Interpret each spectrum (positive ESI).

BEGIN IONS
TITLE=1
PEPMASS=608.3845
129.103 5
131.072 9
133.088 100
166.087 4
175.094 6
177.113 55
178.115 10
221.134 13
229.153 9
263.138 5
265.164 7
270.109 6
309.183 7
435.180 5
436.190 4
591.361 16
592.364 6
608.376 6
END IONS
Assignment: Likely HO-PEG13-OH, OCCOCCOCCOCCOCCOCCOCCOCCOCCOCCOCCOCCOCCO (C26H54O14, [M+NH4]+). (p = 0.71). RT = 3.2 min.
Candidates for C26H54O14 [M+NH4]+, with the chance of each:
  HO-PEG13-OH, OCCOCCOCCOCCOCCOCCOCCOCCOCCOCCOCCOCCOCCO, p=0.71
  other, p=0.29
Peaks:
  591.361 C26H55O14+ loss of NH3
  309.183 C21H25O2+
  265.164 C12H25O6+ (piece *CCOCCOCCOCCOCCOCCO)
  221.134 C17H17+
  177.113 C8H17O4+ (piece *CCOCCOCCOCCO)
  166.087 C9H12NO2+
  133.088 C6H13O3+ (piece *CCOCCOCCO)
  131.072 C6H11O3+

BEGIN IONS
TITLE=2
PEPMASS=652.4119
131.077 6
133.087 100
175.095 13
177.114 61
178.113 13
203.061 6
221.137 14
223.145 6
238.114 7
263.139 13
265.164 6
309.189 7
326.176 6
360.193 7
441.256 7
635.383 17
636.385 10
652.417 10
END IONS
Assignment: Likely HO-PEG14-OH, OCCOCCOCCOCCOCCOCCOCCOCCOCCOCCOCCOCCOCCOCCO (C28H58O15, [M+NH4]+). (p = 0.83). RT = 3.3 min.
Candidates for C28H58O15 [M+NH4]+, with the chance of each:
  HO-PEG14-OH, OCCOCCOCCOCCOCCOCCOCCOCCOCCOCCOCCOCCOCCOCCO, p=0.83
  other, p=0.17
Peaks:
  652.417 C28H62NO15+ (precursor)
  636.385 C27H58NO15+ loss of CH4
  635.383 C28H59O15+ loss of NH3
  326.176 C20H24NO3+
  265.164 C12H25O6+ (piece *CCOCCOCCOCCOCCOCCO)
  177.114 C8H17O4+ (piece *CCOCCOCCOCCO)
  133.087 C6H13O3+ (piece *CCOCCOCCO)

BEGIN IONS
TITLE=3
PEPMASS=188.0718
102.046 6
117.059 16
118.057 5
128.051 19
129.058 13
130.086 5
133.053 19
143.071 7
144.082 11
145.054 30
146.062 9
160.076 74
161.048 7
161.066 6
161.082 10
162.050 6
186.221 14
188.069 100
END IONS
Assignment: Mass differences fit C2H2O to 146.062, CO2 to 144.082, C2H4O2 to 128.051. Fragments with one fitting formula: 144.082 C10H10N+, 128.051 C9H6N+. RT = 3.8 min

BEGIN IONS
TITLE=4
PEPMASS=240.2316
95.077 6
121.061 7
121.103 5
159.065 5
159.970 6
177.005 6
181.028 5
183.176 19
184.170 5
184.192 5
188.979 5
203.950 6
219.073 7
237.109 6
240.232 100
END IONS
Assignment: Ion formula probably C15H30NO+. RT = 4.8 min

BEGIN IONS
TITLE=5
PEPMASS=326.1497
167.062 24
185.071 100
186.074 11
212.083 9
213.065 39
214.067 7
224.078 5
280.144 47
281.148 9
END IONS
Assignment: [M+H]+ of C18H19N3O3; a weak lead is CC(C)CC(NC(=O)c1cc2c(cn1)[nH]c1ccccc12)C(=O)O or something close to it. (p = 0.50). RT = 5.5 min.
Candidates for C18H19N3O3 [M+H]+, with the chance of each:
  CC(C)CC(NC(=O)c1cc2c(cn1)[nH]c1ccccc12)C(=O)O, p=0.50
  CCC(C)C(NC(=O)c1cc2c(cn1)[nH]c1ccccc12)C(=O)O, p=0.07
  other, p=0.43
Peaks:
  280.144 C17H18N3O+ loss of CH2O2
  213.065 C12H9N2O2+
  212.083 C12H10N3O+
  185.071 C11H9N2O+
  167.062 C11H7N2+

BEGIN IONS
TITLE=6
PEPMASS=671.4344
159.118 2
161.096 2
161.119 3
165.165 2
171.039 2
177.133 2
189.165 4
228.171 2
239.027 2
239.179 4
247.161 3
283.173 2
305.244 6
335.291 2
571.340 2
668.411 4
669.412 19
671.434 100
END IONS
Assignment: Fragments with one fitting formula: 171.039 C6H7N2O4+, 165.165 C12H21+, 159.118 C12H15+. RT = 6.0 min

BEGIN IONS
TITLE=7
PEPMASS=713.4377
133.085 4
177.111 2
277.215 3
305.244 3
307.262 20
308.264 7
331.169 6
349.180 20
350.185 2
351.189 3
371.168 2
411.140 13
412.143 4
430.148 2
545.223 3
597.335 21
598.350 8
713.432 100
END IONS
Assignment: Unassigned. RT = 6.2 min

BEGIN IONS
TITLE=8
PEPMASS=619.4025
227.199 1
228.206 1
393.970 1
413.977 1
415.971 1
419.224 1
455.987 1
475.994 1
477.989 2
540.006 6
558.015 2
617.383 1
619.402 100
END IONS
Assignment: Ion formula probably C30H60NaO11+. RT = 6.4 min

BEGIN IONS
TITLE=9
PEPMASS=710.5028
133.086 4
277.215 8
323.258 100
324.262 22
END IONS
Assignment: Unknown. RT = 6.5 min

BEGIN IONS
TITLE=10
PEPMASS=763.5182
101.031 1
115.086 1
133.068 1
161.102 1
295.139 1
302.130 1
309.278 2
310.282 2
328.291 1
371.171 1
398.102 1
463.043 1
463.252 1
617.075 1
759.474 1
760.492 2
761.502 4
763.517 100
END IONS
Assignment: Fragments with one fitting formula: 115.086 C5H11N2O+. RT = 6.6 min

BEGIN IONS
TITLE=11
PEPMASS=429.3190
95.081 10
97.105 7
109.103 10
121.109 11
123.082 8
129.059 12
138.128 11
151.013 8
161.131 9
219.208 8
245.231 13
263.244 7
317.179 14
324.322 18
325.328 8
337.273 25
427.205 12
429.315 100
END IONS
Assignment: Fragments with one fitting formula: 123.082 C8H11O+, 109.103 C8H13+. RT = 6.7 min

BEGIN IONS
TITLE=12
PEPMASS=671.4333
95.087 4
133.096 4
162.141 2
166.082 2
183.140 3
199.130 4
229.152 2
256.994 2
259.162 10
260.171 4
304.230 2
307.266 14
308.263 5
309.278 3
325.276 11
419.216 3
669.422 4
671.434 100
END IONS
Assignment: Fragments with one fitting formula: 95.087 C7H11+. RT = 6.8 min

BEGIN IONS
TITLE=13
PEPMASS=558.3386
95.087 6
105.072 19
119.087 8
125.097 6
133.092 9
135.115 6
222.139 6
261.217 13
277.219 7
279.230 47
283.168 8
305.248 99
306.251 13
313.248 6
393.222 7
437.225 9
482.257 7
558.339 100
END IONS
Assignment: Fragments with one fitting formula: 95.087 C7H11+. RT = 6.8 min

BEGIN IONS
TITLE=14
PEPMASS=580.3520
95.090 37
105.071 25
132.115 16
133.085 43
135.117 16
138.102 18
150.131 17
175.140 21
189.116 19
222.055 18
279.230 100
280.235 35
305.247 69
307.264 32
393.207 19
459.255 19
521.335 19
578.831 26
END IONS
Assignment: Fragments with one fitting formula: 135.117 C10H15+, 105.071 C8H9+. RT = 6.9 min

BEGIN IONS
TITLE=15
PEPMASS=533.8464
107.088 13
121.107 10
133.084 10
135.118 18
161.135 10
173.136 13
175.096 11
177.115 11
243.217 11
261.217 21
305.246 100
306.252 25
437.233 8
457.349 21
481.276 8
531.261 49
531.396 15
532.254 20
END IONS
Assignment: Fragments with one fitting formula: 135.118 C10H15+. RT = 6.9 min

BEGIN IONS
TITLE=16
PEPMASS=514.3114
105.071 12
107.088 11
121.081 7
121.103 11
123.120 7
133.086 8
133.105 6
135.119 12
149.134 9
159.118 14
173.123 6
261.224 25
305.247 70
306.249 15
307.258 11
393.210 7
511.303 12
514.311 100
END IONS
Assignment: Fragments with one fitting formula: 159.118 C12H15+, 149.134 C11H17+, 121.103 C9H13+, 105.071 C8H9+. RT = 6.9 min

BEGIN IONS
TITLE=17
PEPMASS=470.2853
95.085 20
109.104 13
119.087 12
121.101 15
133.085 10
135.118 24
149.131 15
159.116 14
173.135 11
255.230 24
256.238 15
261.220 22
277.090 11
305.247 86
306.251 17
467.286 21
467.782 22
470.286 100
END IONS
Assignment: Fragments with one fitting formula: 135.118 C10H15+. RT = 6.9 min

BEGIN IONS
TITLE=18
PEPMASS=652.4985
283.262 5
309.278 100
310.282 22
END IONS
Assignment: [M+NH4]+ of C34H66O10; a weak lead is CCCCCCCCC=CCCCCCCCC(=O)OCCOCCOCCOCCOCCOCCOCCOCCO or something close to it. Class: Fatty Acyls. (p = 0.60). RT = 7.8 min.
Candidates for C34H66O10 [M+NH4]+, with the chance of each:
  CCCCCCCCC=CCCCCCCCC(=O)OCCOCCOCCOCCOCCOCCOCCOCCO, p=0.60
  other, p=0.40
Peaks:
  309.278 C20H37O2+
  283.262 C18H35O2+

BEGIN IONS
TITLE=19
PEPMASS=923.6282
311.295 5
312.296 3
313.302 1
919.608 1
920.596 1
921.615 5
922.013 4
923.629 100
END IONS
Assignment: Ion formula probably C46H92NaO16+. RT = 8.1 min

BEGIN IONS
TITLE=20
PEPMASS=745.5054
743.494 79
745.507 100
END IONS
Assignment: Ion formula probably C38H75NaO10P+. This scan alone may not settle the call. RT = 8.1 min

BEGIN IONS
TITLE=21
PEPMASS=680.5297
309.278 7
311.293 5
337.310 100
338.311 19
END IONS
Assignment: Ion C36H74NO10+, likely [M+NH4]+ of C36H70O10; structure open. (p = 0.82). RT = 8.3 min.
Candidates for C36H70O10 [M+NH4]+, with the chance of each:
  CCCCCCCCC=CCCCCCCCCCC(=O)OCCOCCOCCOCCOCCOCCOCCOCCO (in silico), p=0.15
  CC(=CC(=O)OCCOCCOCCOCCOCCOCCOCCOCCO)CCCC(C)CCCC(C)CCCC(C)C (in silico), p=0.03
  other, p=0.82
Peaks:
  337.310 C22H41O2+
  311.293 C20H39O2+
  309.278 C20H37O2+

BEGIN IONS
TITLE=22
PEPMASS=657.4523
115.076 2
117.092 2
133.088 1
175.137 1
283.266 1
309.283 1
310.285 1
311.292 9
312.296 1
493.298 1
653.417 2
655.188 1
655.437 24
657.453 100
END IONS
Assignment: Ion formula probably C34H66NaO10+. The call may need more than this one scan. RT = 8.3 min

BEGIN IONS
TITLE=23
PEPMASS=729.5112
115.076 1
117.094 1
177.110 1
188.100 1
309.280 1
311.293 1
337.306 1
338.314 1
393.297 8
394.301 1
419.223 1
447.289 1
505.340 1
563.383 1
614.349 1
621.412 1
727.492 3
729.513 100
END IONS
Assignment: Unknown. RT = 8.5 min

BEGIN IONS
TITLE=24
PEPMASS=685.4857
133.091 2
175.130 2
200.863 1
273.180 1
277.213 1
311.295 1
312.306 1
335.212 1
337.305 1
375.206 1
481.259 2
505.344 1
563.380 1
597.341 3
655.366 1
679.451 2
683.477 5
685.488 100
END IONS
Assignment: Unassigned. RT = 8.5 min

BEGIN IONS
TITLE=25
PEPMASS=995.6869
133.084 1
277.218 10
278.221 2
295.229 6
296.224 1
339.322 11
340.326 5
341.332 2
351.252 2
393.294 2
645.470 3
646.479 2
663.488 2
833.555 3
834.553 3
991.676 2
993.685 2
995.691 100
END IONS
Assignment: No confident match or formula. RT = 8.5 min

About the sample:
MS platform: maXis
Sample: run type: blank
Title: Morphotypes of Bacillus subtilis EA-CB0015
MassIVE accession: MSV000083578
